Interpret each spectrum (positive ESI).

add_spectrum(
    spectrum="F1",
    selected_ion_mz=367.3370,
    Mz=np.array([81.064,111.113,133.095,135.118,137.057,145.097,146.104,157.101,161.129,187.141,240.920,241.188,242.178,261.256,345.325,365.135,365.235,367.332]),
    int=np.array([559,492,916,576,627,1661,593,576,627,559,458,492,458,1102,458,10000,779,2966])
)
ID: Tentative composition C27H43+. A better scan would help confirm this. Much of the strong signal is not assigned to this ion. RT = 5.7 min

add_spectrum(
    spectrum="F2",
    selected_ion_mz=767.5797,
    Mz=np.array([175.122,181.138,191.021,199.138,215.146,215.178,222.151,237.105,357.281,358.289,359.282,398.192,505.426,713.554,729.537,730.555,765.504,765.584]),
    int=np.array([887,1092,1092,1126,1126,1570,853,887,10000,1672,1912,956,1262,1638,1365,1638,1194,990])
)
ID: Likely formula C48H78O7 ([M+H]+, ion C48H79O7+). A better scan would help confirm this. RT = 5.6 min.
Possible structures for C48H78O7 [M+H]+ (probability): CC(CCC(=O)OC1CCC2(C)C(C1)CC(O)C1C2CCC2(C)C(C(C)CCC(=O)O)CCC12)C1CCC2C3C(O)CC4CC(O)CCC4(C)C3CCC12C, p=0.12; CC(CCC(=O)OC(=O)CCC(C)C1CCC2C3C(O)CC4CC(O)CCC4(C)C3CCC12C)C1CCC2C3C(O)CC4CC(O)CCC4(C)C3CCC12C, p=0.04; CC(CCC(=O)OC1CCC2(C)C(CCC3C2CC(O)C2(C)C(C(C)CCC(=O)O)CCC32)C1)C1CCC2C3CCC4CC(O)CCC4(C)C3CC(O)C12C, p=0.03; other, p=0.81
Peaks: 713.554 = C48H73O4+ (3 H2O lost); 505.426 = C32H57O4+; 357.281 = C24H37O2+; 215.178 = C16H23+

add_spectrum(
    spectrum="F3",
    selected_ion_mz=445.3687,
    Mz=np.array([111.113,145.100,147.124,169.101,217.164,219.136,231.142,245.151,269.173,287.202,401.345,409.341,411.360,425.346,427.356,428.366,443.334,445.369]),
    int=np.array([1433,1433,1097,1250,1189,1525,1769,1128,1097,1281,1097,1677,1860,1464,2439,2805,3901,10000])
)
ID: The ion is C29H49O3+. A better scan would help confirm this. RT = 5.6 min

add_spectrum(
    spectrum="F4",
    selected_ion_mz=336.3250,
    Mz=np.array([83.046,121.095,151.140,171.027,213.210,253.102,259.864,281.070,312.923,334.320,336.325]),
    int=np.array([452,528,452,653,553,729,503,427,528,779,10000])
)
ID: Tentative composition C22H42NO+. A better scan would help confirm this. RT = 5.6 min

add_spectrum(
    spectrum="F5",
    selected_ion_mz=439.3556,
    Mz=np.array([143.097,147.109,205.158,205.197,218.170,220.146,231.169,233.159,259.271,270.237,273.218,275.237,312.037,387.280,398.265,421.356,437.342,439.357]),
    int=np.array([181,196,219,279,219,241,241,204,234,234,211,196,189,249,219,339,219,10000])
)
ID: Tentative composition C30H47O2+. A better scan would help confirm this. RT = 5.9 min

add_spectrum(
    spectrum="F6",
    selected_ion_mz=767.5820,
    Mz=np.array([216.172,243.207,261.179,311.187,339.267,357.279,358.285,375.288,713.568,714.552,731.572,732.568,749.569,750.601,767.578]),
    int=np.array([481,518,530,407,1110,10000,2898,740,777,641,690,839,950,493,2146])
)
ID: Tentatively CC(CCC(=O)OC1CCC2(C)C(CCC3C2CC(O)C2(C)C(C(C)CCC(=O)O)CCC32)C1)C1CCC2C3C(O)CC4CC(O)CCC4(C)C3CCC12C or a related isomer (C48H78O7, [M+H]+). Likely class: Steroids and steroid derivatives. RT = 5.8 min.
Possible structures for C48H78O7 [M+H]+ (probability): CC(CCC(=O)OC(=O)CCC(C)C1CCC2C3C(O)CC4CC(O)CCC4(C)C3CCC12C)C1CCC2C3C(O)CC4CC(O)CCC4(C)C3CCC12C, p=0.09; CC(CCC(=O)OC1CCC2(C)C(CCC3C2CC(O)C2(C)C(C(C)CCC(=O)O)CCC32)C1)C1CCC2C3C(O)CC4CC(O)CCC4(C)C3CCC12C, p=0.06; CC(CCC(=O)OC1CCC2(C)C(C1)CC(O)C1C2CCC2(C)C(C(C)CCC(=O)O)CCC12)C1CCC2C3C(O)CC4CC(O)CCC4(C)C3CCC12C, p=0.06; CC(CCC(=O)OC1CCC2(C)C(CCC3C2CC(O)C2(C)C(C(C)CCC(=O)O)CCC32)C1)C1CCC2C3CCC4CC(O)CCC4(C)C3CC(O)C12C, p=0.04; CC(CCC(=O)O)C1CCC2C3C(O)CC4CC(OC(=O)CCC(C)C5CCC6C7CCC8CC(O)CCC8(C)C7CC(O)C56C)CCC4(C)C3CCC12C, p=0.04; other, p=0.71
Peaks: 767.578 = C48H79O7+ (precursor); 749.569 = C48H77O6+ (H2O lost); 713.568 = C45H77O6+ (C3H2O lost); 375.288 = C24H39O3+; 357.279 = C24H37O2+; 339.267 = C24H35O+; 311.187 = C17H27O5+; 243.207 = C18H27+

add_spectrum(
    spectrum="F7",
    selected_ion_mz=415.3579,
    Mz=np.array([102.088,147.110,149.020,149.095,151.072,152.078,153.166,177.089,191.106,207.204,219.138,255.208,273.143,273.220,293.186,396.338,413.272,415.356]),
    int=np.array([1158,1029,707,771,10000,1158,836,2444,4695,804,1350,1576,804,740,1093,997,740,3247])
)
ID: Tentative composition C28H47O2+. A better scan would help confirm this. RT = 5.6 min

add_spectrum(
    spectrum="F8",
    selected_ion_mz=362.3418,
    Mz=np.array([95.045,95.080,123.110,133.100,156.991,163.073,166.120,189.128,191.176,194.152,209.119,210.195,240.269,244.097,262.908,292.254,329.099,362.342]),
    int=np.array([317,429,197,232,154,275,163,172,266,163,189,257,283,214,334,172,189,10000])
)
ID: The ion is C24H44NO+. A better scan would help confirm this. RT = 5.8 min

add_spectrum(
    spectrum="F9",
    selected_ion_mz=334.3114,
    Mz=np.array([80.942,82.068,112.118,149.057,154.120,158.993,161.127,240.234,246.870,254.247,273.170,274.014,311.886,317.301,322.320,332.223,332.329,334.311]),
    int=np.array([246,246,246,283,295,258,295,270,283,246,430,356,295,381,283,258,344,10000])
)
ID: Tentative composition C22H40NO+. A better scan would help confirm this. RT = 5.5 min

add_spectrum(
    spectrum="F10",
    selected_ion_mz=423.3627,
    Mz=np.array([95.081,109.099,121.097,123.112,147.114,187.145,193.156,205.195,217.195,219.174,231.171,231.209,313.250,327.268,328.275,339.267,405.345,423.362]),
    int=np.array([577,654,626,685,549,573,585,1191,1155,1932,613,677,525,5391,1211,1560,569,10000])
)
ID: Likely formula C30H46O ([M+H]+, ion C30H47O+). RT = 6.0 min.
Peaks: 423.362 = C30H47O+ (precursor); 339.267 = C24H35O+ (C6H12 lost); 327.268 = C23H35O+ (C7H12 lost); 313.250 = C22H33O+; 231.209 = C17H27+; 231.171 = C16H23O+; 219.174 = C15H23O+; 217.195 = C16H25+; 205.195 = C15H25+; 193.156 = C13H21O+; 109.099 = C8H13+

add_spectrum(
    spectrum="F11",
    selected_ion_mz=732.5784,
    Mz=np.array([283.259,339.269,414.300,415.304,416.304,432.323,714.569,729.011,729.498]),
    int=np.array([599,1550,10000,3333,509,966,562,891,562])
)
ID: Likely formula C44H77NO7 ([M+H]+, ion C44H78NO7+). A better scan would help confirm this. RT = 5.9 min.
Possible structures for C44H77NO7 [M+H]+ (probability): CCCCCCC(O)CCCCCCCCCCC(=O)OC1CCC2(C)C(CCC3C2CC(O)C2(C)C(C(C)CCC(=O)NCC(=O)O)CCC32)C1 (in silico), p=0.13; CCCCCCCCCCCCCCCC(O)CC(=O)OC1CCC2(C)C(CCC3C2CC(O)C2(C)C(C(C)CCC(=O)NCC(=O)O)CCC32)C1 (in silico), p=0.03; other, p=0.84
Peaks: 714.569 = C44H76NO6+ (H2O lost); 414.300 = C26H40NO3+; 339.269 = C24H35O+; 283.259 = C18H35O2+

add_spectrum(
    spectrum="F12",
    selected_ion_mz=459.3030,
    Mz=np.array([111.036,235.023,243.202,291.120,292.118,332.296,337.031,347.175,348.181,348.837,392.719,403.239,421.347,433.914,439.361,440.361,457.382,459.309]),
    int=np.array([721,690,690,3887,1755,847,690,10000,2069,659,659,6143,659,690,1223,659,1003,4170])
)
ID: Likely formula C28H43O3P ([M+H]+, ion C28H44O3P+). Likely class: Benzene and substituted derivatives. A better scan would help confirm this. RT = 6.0 min.
Possible structures for C28H43O3P [M+H]+ (probability): bis(2,4-ditert-butylphenyl) hydrogen phosphite, CC(C)(C)c1ccc(OP(O)Oc2ccc(C(C)(C)C)cc2C(C)(C)C)c(C(C)(C)C)c1, p=0.48; bis(2,6-ditert-butylphenyl) hydrogen phosphite, CC(C)(C)c1cccc(C(C)(C)C)c1OP(O)Oc1c(C(C)(C)C)cccc1C(C)(C)C, p=0.03; other, p=0.49
Peaks: 403.239 = C24H36O3P+ (C4H8 lost); 347.175 = C20H28O3P+

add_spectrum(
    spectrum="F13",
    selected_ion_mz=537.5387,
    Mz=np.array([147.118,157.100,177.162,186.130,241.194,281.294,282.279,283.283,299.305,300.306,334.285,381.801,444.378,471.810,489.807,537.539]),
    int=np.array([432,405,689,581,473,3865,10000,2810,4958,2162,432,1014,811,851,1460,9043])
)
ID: Tentatively N-[2-(hexadecanoylamino)ethyl]hexadecanamide, CCCCCCCCCCCCCCCC(=O)NCCNC(=O)CCCCCCCCCCCCCCC or a related isomer (C34H68N2O2, [M+H]+). Likely class: Fatty Acyls. RT = 6.0 min.
Possible structures for C34H68N2O2 [M+H]+ (probability): N-[2-(hexadecanoylamino)ethyl]hexadecanamide, CCCCCCCCCCCCCCCC(=O)NCCNC(=O)CCCCCCCCCCCCCCC, p=0.63; other, p=0.37
Peaks: 537.539 = C34H69N2O2+ (precursor); 299.305 = C18H39N2O+; 282.279 = C18H36NO+; 281.294 = C18H37N2+; 241.194 = C18H25+; 177.162 = C13H21+; 157.100 = C12H13+

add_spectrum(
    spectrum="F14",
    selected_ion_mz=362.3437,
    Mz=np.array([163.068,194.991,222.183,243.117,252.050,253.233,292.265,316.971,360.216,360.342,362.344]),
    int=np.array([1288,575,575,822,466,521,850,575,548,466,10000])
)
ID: Tentative composition C24H44NO+. A better scan would help confirm this. RT = 5.8 min

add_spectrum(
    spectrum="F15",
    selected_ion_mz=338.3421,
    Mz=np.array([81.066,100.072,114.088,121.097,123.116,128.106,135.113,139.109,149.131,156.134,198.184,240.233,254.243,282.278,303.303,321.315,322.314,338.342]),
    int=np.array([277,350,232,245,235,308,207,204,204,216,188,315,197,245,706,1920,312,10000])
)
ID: Tentatively the lipid FA 22:1 amide (C22H43NO, [M+H]+). RT = 5.9 min.
Peaks: 338.342 = C22H44NO+ (precursor); 321.315 = C22H41O+ (NH3 lost); 303.303 = C22H39+ (H2O + NH3 lost); 282.278 = C18H36NO+ (C4H8 lost); 240.233 = C15H30NO+ (C7H14 lost); 198.184 = C12H24NO+; 149.131 = C11H17+; 128.106 = C7H14NO+; 123.116 = C9H15+

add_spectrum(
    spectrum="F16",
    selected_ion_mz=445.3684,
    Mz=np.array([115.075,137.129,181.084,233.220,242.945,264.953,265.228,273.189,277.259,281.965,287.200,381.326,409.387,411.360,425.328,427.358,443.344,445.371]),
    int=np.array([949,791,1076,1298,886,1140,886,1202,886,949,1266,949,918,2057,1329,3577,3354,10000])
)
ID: Precursor loses H2O to 427.358. RT = 5.7 min

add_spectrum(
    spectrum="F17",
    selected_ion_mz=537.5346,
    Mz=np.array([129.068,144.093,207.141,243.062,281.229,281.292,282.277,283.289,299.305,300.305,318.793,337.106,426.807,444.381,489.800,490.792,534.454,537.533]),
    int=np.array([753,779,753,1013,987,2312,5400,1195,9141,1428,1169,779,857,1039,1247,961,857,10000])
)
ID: Tentative composition C34H69N2O2+. RT = 5.9 min.
Possible structures for C34H68N2O2 [M+H]+ (probability): N-[2-(hexadecanoylamino)ethyl]hexadecanamide, CCCCCCCCCCCCCCCC(=O)NCCNC(=O)CCCCCCCCCCCCCCC, p=0.39; other, p=0.61
Peaks: 537.533 = C34H69N2O2+ (precursor); 299.305 = C18H39N2O+; 282.277 = C18H36NO+; 281.292 = C18H37N2+; 129.068 = C10H9+

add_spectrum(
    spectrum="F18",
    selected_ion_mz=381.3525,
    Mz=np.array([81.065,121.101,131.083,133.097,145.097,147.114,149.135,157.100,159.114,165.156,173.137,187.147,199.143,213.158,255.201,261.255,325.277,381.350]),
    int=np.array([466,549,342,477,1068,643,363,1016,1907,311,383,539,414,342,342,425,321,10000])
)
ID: Fragments with one fitting formula: 121.101 C9H13+. RT = 5.8 min

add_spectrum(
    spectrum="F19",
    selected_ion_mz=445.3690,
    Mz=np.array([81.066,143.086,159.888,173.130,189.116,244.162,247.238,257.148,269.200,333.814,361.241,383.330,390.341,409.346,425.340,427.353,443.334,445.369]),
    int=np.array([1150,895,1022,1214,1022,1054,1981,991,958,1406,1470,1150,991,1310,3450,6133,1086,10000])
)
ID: Tentative composition C29H49O3+. RT = 5.7 min

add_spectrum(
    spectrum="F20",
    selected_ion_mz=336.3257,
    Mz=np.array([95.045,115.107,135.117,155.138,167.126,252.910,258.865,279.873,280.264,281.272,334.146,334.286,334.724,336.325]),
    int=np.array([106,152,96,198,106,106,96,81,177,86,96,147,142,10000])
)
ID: Tentative composition C22H42NO+. A better scan would help confirm this. RT = 5.8 min

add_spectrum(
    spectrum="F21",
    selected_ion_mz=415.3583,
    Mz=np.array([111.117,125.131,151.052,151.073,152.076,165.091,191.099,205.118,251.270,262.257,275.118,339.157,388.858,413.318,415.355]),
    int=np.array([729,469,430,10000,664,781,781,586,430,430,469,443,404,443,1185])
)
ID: Tentative composition C28H47O2+. A better scan would help confirm this. Much of the strong signal is not assigned to this ion. RT = 5.6 min

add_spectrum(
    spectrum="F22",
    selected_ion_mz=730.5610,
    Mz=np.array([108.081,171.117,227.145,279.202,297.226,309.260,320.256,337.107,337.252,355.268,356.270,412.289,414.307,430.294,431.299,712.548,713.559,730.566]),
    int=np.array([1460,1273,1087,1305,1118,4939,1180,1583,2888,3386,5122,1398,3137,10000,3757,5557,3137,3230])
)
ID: Precursor loses H2O to 712.548. Fragments with one fitting formula: 108.081 C7H10N+. RT = 5.8 min

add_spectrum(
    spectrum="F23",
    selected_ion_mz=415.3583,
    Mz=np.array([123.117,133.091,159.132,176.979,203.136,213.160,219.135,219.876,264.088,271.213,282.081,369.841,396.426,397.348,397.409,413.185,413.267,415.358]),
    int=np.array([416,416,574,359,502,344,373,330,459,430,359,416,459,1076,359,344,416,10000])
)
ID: Tentative composition C28H47O2+. A better scan would help confirm this. RT = 5.9 min

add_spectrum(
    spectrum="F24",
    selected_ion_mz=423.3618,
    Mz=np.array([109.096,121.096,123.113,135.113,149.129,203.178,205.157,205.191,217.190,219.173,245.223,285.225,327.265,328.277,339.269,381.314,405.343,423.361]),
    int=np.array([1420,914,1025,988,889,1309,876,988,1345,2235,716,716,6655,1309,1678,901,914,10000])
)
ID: Tentative composition C30H47O+. RT = 6.0 min.
Peaks: 423.361 = C30H47O+ (precursor); 381.314 = C27H41O+ (C3H6 lost); 339.269 = C24H35O+ (C6H12 lost); 327.265 = C23H35O+ (C7H12 lost); 219.173 = C15H23O+; 205.157 = C14H21O+; 203.178 = C15H23+

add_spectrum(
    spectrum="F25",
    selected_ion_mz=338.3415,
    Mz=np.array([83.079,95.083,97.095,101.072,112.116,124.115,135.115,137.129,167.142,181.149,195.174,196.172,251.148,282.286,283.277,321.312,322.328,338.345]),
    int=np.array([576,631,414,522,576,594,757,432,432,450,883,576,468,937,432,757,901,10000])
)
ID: Tentative composition C22H44NO+. RT = 5.9 min

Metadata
Organism or sample type: Homo sapiens
Mass spectrometer: maXis
Sample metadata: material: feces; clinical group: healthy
Study: DrugMetabolism
Keywords: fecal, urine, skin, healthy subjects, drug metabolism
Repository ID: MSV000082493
